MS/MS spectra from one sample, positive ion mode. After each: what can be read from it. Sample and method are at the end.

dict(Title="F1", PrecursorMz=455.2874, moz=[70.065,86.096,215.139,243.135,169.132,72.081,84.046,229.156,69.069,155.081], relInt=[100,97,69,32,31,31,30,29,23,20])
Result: Low-mass fragments fit 86.096 C5H12N+, 72.081 C4H10N+, 70.065 C4H8N+. Often a marker: 86.096 (leucine or isoleucine immonium), 70.065 (proline immonium); isomers are possible. No formula scored well. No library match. Retention time: 495 s.

dict(Title="F2", PrecursorMz=229.1550, moz=[70.065,120.082,121.085,71.050,229.158,153.137,132.071,70.936,182.075,183.884], relInt=[100,16,14,13,12,10,8,6,5,4], ion=["C4H8N+","C8H10N+","","C4H7O+","","","","","",""])
Result: Ion formula probably C11H21N2O3+. May be an in-source fragment. Confidence 0.86. Retention time: 496 s.

dict(Title="F3", PrecursorMz=674.3497, moz=[70.065,120.081,674.350,527.282,217.134,72.080,86.097,245.129,230.115,245.113], relInt=[100,31,21,19,19,18,17,16,14,14], ion=["C4H8N+","C8H10N+","C32H48N7O9+ precursor","C23H39N6O8+","C13H17N2O+","C4H10N+","C5H12N+","C14H17N2O2+","C10H12N7+","C10H17N2O5+"])
Result: Tentatively CC(C)C(NC(=O)C(CO)NC(=O)C(CCC(N)=O)NC(=O)C1CCCN1C(=O)C1CCCN1C(=O)C(N)Cc1ccccc1)C(=O)O or a related isomer (C32H47N7O9, [M+H]+). A better scan would help confirm this. Confidence 0.64. Retention time: 496 s.
Structure candidates for C32H47N7O9 [M+H]+, most likely first: CC(C)C(NC(=O)C(CO)NC(=O)C(CCC(N)=O)NC(=O)C1CCCN1C(=O)C1CCCN1C(=O)C(N)Cc1ccccc1)C(=O)O (64%); other (36%)

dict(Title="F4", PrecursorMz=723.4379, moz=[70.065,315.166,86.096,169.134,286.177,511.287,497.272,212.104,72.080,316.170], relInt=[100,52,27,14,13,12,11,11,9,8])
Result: Low-mass fragments fit 169.134 C9H17N2O+, 86.096 C5H12N+, 70.065 C4H8N+. Often a marker: 86.096 (leucine or isoleucine immonium), 70.065 (proline immonium); isomers are possible. No formula scored well. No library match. Retention time: 496 s.

dict(Title="F5", PrecursorMz=415.2348, moz=[70.065,86.097,155.082,72.080,143.119,84.080,140.071,127.087,84.043,71.068], relInt=[100,35,27,25,19,16,16,15,14,9], ion=["C4H8N+","C5H12N+","C7H11N2O2+","C4H10N+","C7H15N2O+","C5H10N+","C7H10NO2+","C6H11N2O+","",""])
Result: C22H31N4O4+; most likely C22H30N4O4 as [M+H]+. No structure assigned. A better scan would help confirm this. Confidence 0.75. Retention time: 495 s.

dict(Title="F6", PrecursorMz=229.1548, moz=[70.065,127.074,167.061,142.066,91.054,193.084,223.078,195.093,71.067,120.080], relInt=[100,15,11,10,10,10,10,9,9,9], ion=["C4H8N+","","","","C7H7+","","","","","C8H10N+"])
Result: Ion formula probably C11H21N2O3+. May be an in-source fragment. Confidence 0.82. Retention time: 495 s.

dict(Title="F7", PrecursorMz=415.2352, moz=[70.065,86.096,155.082,116.071,143.118,171.112,69.069,217.135,72.080,88.040], relInt=[100,51,42,19,17,15,12,12,12,11], ion=["C4H8N+","C5H12N+","C7H11N2O2+","C5H10NO2+","C7H15N2O+","","","","C4H10N+","C3H6NO2+"])
Result: C22H31N4O4+; most likely C22H30N4O4 as [M+H]+. No structure assigned. A better scan would help confirm this. Confidence 0.75. Retention time: 496 s.

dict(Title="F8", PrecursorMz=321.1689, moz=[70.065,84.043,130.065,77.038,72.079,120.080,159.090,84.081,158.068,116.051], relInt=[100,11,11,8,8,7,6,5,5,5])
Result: Low-mass fragments fit 130.065 C9H8N+, 120.080 C8H10N+, 84.081 C5H10N+, 77.038 C6H5+, 70.065 C4H8N+. Often a marker: 70.065 (proline immonium); isomers are possible. No formula scored well. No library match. Retention time: 494 s.

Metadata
Source: Pseudomonas aeruginosa
MS platform: timsTOF Pro
Run details: method: reversed-phase C18 LC-MS, ESI positive, timsTOF Pro; time: grown to OD600 about 2; material: bacterial cell pellet; medium: LB medium; extract: methanol; strain: isolate MHH16563
Dataset: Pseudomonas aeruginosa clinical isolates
Tags: Pseudomonas aeruginosa
